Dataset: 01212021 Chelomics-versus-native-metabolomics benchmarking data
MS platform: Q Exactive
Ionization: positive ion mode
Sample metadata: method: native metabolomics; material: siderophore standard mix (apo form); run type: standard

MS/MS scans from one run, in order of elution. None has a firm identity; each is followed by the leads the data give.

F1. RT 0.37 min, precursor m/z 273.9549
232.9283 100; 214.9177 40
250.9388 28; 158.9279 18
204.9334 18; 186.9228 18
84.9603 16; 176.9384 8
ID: Reads as inorganic or metal-containing ion.

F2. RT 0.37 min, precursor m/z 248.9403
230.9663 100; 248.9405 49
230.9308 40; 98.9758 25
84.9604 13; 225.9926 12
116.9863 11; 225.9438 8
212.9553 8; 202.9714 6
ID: Reads as inorganic or metal-containing ion.

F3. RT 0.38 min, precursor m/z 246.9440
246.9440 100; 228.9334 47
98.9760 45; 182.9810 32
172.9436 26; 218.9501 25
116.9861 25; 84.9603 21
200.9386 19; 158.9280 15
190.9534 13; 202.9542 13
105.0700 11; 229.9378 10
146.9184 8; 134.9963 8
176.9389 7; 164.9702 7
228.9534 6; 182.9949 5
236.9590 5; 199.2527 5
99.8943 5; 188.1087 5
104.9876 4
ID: Reads as inorganic or metal-containing ion.
